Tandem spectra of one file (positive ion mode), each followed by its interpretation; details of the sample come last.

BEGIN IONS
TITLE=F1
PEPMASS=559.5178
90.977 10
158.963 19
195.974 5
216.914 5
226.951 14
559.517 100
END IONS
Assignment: Reads as inorganic or metal-containing ion. (p = 0.65). Retention 12.5 min.

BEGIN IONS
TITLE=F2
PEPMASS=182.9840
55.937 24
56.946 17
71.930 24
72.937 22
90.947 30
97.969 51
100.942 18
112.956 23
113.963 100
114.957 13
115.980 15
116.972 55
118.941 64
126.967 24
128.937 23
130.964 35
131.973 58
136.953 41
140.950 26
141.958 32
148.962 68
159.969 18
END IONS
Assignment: Reads as inorganic or metal-containing ion. (p = 0.80). Retention 13.3 min.

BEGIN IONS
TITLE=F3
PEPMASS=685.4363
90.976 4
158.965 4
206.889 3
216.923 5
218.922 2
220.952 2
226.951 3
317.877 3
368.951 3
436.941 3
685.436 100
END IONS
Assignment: Composition C42H63NaO4P+; not identified further. This ion alone may not settle the call. Retention 11.7 min.

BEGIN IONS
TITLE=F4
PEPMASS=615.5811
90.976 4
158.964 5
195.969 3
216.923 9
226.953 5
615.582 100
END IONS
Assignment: Composition C38H76N2NaO2+; not identified further. This ion alone may not settle the call. Retention 11.8 min.

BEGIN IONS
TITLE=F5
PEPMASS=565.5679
158.964 8
184.890 3
200.948 3
226.951 9
281.292 12
282.279 87 C18H36NO+
283.281 18
284.284 2
299.306 24 C18H39N2O+
300.309 6
309.328 11 C20H41N2+
310.312 100 C20H40NO+
311.314 27
312.315 3
327.336 20 C20H43N2O+
328.342 5
565.569 10 C36H73N2O2+ precursor
END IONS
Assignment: Tentatively N-[2-(hexadecanoylamino)ethyl]octadecanamide, CCCCCCCCCCCCCCCCCC(=O)NCCNC(=O)CCCCCCCCCCCCCCC or a related isomer (C36H72N2O2, [M+H]+). Class: Fatty Acyls. (p = 0.56). Retention 13.1 min.
Chance of each structure for C36H72N2O2 [M+H]+: N-[2-(hexadecanoylamino)ethyl]octadecanamide, CCCCCCCCCCCCCCCCCC(=O)NCCNC(=O)CCCCCCCCCCCCCCC: 0.56; none of these: 0.44

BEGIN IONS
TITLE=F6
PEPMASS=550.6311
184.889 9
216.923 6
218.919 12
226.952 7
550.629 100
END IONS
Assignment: Reads as inorganic or metal-containing ion. (p = 0.65). Retention 11.0 min.

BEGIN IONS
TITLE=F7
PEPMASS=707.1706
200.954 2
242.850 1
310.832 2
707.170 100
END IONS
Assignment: Reads as siloxane background ion. This scan alone may not settle the call. (p = 0.93). Retention 10.0 min.

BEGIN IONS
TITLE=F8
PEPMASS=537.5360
90.976 1
195.969 2
200.951 2
281.294 16 C18H37N2+
282.279 100 C18H36NO+
283.282 24
284.284 2
295.901 1
299.306 19 C18H39N2O+
300.306 5
537.535 5 C34H69N2O2+ precursor
END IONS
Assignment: Tentatively N-[2-(hexadecanoylamino)ethyl]hexadecanamide, CCCCCCCCCCCCCCCC(=O)NCCNC(=O)CCCCCCCCCCCCCCC or a related isomer (C34H68N2O2, [M+H]+). Class: Fatty Acyls. (p = 0.68). Retention 11.9 min.
Chance of each structure for C34H68N2O2 [M+H]+: N-[2-(hexadecanoylamino)ethyl]hexadecanamide, CCCCCCCCCCCCCCCC(=O)NCCNC(=O)CCCCCCCCCCCCCCC: 0.68; none of these: 0.32

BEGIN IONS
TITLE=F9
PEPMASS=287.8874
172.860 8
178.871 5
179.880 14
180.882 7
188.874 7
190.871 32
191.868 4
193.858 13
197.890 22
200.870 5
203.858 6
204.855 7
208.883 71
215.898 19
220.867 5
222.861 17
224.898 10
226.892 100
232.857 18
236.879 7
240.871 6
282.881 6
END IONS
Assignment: Reads as inorganic or metal-containing ion. (p = 0.80). Retention 13.3 min.

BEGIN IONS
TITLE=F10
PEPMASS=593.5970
90.978 4
158.964 5
195.971 5
200.956 3
218.922 6
226.950 6
252.882 4
263.955 4
309.327 11 C20H41N2+
310.310 100 C20H40NO+
311.311 19
327.338 30 C20H43N2O+
328.344 8
368.951 7
593.595 11 C38H77N2O2+ precursor
END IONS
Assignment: Tentatively CCCCCCCCCCCCCCCCCC(=O)NCCNC(=O)CCCCCCCCCCCCCCCCC or a related isomer (C38H76N2O2, [M+H]+). This scan alone may not settle the call. (p = 0.70). Retention 11.8 min.
Chance of each structure for C38H76N2O2 [M+H]+: CCCCCCCCCCCCCCCCCC(=O)NCCNC(=O)CCCCCCCCCCCCCCCCC: 0.70; none of these: 0.30

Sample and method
MS platform: maXis
Sample: run type: blank; method: C18 RP-UHPLC, positive ESI, maXis Impact
Title: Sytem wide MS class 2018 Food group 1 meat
